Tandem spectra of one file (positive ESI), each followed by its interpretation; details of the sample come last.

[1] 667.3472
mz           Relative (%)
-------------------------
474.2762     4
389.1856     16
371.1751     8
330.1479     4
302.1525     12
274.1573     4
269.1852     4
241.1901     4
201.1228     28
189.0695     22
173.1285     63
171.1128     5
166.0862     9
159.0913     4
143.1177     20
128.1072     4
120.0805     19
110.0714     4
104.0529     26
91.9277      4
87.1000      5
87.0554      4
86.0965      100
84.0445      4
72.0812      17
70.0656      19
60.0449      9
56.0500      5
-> Likely formula C31H50N6O8S ([M+H]+, ion C31H51N6O8S+). RT 196 s.

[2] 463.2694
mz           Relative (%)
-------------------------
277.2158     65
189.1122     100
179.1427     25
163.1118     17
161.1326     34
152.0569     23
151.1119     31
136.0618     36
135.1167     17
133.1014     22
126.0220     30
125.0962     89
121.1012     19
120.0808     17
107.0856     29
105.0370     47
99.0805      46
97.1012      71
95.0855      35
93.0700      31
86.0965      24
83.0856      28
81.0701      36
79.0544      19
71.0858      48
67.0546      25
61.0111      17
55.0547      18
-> Fragments with one fitting formula: 161.1326 C12H17+, 97.1012 C7H13+, 95.0855 C7H11+, 81.0701 C6H9+, 71.0858 C5H11+. Ranked ion formulas (unconfirmed): C27H35N4O3+ (90% of fragment height). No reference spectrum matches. RT 197 s.

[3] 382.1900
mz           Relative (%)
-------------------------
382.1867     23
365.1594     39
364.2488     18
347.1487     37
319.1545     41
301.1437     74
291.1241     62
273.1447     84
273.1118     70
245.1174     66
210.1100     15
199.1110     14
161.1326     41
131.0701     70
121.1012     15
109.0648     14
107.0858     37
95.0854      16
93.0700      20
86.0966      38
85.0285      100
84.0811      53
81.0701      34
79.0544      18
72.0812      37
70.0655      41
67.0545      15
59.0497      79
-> Fragments with one fitting formula: 161.1326 C12H17+, 85.0285 C4H5O2+, 84.0811 C5H10N+, 70.0655 C4H8N+, 59.0497 C3H7O+. Possible markers: 84.0811 (lysine or pipecolate immonium), 70.0655 (proline immonium). No confident formula. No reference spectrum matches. RT 197 s.

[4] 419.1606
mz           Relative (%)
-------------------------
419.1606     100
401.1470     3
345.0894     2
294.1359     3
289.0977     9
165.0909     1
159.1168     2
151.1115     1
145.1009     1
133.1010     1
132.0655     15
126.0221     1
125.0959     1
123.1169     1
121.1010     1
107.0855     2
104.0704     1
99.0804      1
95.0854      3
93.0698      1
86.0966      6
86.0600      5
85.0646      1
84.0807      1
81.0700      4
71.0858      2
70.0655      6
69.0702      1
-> Likely formula C19H28N2O5S ([M+Na]+, ion C19H28N2NaO5S+). This ion alone may not settle the call. RT 199 s.

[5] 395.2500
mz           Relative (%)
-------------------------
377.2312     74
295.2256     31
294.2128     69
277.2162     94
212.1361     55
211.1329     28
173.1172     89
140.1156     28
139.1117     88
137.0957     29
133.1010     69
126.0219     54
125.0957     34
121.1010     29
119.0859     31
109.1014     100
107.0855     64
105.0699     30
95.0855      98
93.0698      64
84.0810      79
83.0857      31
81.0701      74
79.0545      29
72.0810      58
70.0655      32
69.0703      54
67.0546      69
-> Fragments with one fitting formula: 133.1010 C10H13+, 109.1014 C8H13+, 95.0855 C7H11+, 84.0810 C5H10N+, 81.0701 C6H9+. Possible markers: 84.0810 (lysine or pipecolate immonium). No confident formula. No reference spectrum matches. RT 202 s.

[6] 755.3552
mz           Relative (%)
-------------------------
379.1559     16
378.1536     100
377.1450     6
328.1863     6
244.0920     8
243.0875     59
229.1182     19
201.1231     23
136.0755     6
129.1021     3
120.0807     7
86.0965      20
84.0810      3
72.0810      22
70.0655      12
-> Fragments with one fitting formula: 120.0807 C8H10N+, 86.0965 C5H12N+, 72.0810 C4H10N+, 70.0655 C4H8N+. Possible markers: 86.0965 (leucine or isoleucine immonium). No confident formula. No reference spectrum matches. RT 203 s.

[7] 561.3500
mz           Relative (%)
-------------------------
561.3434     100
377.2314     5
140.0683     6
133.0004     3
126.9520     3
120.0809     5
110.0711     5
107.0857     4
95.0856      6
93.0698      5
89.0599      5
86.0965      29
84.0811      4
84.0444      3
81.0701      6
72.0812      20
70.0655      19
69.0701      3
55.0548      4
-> Fragments with one fitting formula: 95.0856 C7H11+, 86.0965 C5H12N+, 81.0701 C6H9+, 72.0812 C4H10N+, 70.0655 C4H8N+. Possible markers: 86.0965 (leucine or isoleucine immonium), 70.0655 (proline immonium). Ranked ion formulas (unconfirmed): C26H49N4O9+ (91% of fragment height). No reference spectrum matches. RT 205 s.

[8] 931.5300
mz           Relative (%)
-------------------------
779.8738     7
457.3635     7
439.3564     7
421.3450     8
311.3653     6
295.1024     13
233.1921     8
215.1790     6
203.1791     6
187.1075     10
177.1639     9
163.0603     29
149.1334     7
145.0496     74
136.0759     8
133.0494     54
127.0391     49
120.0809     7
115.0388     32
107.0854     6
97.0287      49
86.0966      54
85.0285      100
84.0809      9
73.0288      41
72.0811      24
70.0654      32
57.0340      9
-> Fragments with one fitting formula: 115.0388 C5H7O3+, 86.0966 C5H12N+, 85.0285 C4H5O2+, 73.0288 C3H5O2+, 70.0654 C4H8N+. Possible markers: 86.0966 (leucine or isoleucine immonium), 70.0654 (proline immonium). No confident formula. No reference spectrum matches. RT 209 s.

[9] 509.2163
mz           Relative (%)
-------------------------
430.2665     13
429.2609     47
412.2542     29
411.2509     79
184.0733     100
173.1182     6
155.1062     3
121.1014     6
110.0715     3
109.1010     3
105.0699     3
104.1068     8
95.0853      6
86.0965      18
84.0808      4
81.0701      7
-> Losses from the precursor: SO3 to 429.2609. Fragments with one fitting formula: 121.1014 C9H13+, 104.1068 C5H14NO+, 95.0853 C7H11+, 86.0965 C5H12N+, 81.0701 C6H9+. No confident formula. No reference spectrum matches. RT 218 s.

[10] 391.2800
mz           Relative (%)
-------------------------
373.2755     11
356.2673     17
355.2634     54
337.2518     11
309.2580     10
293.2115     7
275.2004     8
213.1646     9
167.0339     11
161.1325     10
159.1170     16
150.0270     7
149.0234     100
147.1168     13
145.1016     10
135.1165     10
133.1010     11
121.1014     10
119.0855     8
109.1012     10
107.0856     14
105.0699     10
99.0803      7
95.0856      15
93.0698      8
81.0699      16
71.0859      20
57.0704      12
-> Fragments with one fitting formula: 159.1170 C12H15+, 107.0856 C8H11+, 95.0856 C7H11+, 81.0699 C6H9+, 71.0859 C5H11+. No confident formula. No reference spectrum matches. RT 221 s.

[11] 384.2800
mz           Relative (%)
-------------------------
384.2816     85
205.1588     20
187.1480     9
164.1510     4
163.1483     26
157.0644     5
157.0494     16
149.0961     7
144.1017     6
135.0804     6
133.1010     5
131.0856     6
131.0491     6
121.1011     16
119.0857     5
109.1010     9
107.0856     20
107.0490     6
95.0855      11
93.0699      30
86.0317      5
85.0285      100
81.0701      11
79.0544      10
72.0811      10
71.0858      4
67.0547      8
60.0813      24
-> Fragments with one fitting formula: 163.1483 C12H19+, 107.0856 C8H11+, 93.0699 C7H9+, 85.0285 C4H5O2+, 60.0813 C3H10N+. Possible markers: 85.0285 (the acylcarnitine marker). No confident formula. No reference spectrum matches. RT 225 s.

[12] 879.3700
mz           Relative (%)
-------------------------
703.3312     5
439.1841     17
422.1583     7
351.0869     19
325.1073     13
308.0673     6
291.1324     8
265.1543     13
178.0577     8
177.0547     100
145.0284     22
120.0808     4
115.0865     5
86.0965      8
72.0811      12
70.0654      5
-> Fragments with one fitting formula: 86.0965 C5H12N+, 72.0811 C4H10N+, 70.0654 C4H8N+. No confident formula. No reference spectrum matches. RT 228 s.

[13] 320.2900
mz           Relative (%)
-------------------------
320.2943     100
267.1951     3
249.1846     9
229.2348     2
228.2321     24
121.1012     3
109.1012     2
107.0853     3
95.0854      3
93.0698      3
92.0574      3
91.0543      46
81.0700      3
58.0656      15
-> Fragments with one fitting formula: 95.0854 C7H11+, 93.0698 C7H9+, 91.0543 C7H7+, 81.0700 C6H9+, 58.0656 C3H8N+. Possible markers: 91.0543 (benzyl or tropylium). No confident formula. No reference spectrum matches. RT 230 s.

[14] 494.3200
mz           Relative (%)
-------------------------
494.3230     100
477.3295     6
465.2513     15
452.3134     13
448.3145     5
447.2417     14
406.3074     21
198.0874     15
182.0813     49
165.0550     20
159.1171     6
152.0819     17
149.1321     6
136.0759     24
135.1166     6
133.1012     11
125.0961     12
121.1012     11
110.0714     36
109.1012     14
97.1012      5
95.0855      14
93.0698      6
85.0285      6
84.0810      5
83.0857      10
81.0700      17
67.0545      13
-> Losses from the precursor: CH2O2 to 448.3145. Fragments with one fitting formula: 133.1012 C10H13+, 109.1012 C8H13+, 95.0855 C7H11+, 81.0700 C6H9+, 67.0545 C5H7+. Ranked ion formulas (unconfirmed): C26H44N3O6+ (90% of fragment height). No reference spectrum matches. RT 231 s.

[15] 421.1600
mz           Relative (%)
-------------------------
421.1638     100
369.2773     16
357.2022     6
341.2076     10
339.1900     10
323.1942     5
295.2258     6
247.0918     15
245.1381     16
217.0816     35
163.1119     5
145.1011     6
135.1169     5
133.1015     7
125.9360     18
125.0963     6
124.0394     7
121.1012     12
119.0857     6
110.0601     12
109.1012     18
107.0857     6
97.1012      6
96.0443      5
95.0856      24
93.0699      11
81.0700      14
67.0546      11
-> Fragments with one fitting formula: 121.1012 C9H13+, 109.1012 C8H13+, 95.0856 C7H11+, 81.0700 C6H9+, 67.0546 C5H7+. Ranked ion formulas (unconfirmed): C20H25N2O8+ (72% of fragment height). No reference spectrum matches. RT 236 s.

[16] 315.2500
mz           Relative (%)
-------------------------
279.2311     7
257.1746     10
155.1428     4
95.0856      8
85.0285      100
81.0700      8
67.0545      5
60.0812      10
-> Fragments with one fitting formula: 95.0856 C7H11+, 85.0285 C4H5O2+, 81.0700 C6H9+, 60.0812 C3H10N+. Possible markers: 85.0285 (the acylcarnitine marker). No confident formula. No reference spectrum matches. RT 239 s.

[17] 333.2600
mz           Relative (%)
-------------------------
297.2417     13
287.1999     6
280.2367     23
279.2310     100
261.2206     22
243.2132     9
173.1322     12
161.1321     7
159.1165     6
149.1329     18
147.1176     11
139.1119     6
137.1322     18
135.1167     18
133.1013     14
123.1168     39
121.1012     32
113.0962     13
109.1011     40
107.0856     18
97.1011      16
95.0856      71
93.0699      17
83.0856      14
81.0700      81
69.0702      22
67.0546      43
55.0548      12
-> Fragments with one fitting formula: 123.1168 C9H15+, 109.1011 C8H13+, 95.0856 C7H11+, 81.0700 C6H9+, 67.0546 C5H7+. No confident formula. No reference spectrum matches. RT 241 s.

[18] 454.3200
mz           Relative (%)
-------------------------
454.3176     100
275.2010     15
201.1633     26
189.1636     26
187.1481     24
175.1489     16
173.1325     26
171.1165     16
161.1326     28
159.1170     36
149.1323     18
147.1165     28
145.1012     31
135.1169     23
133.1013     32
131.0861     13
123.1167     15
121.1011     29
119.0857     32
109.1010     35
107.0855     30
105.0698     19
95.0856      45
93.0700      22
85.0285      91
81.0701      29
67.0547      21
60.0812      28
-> Tentatively the lipid CAR 18:3;O2 (C25H43NO6, [M+H]+). RT 257 s.

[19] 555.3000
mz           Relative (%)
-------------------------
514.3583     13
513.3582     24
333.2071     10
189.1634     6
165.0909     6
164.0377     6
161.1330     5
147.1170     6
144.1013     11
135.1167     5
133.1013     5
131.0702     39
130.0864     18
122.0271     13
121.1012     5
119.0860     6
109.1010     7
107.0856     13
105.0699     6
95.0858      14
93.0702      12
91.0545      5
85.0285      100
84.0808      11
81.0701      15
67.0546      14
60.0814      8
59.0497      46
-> Fragments with one fitting formula: 95.0858 C7H11+, 85.0285 C4H5O2+, 81.0701 C6H9+, 67.0546 C5H7+, 59.0497 C3H7O+. Possible markers: 85.0285 (the acylcarnitine marker). No confident formula. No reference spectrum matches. RT 258 s.

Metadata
Sample origin: Mus musculus
Acquired on: Q Exactive
Preparation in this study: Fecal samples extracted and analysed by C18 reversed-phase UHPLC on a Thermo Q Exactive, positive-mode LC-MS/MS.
Material: feces
Method: C18 RP UHPLC, Q Exactive, positive mode
Strain: C57BL/6N
Time: day 2 of sleep disruption
Latitude and longitude as deposited: 42.06 N, 87.67 W
Medium: regular chow diet
Treatment: sleep disruption
Study: ONR MouseStudy
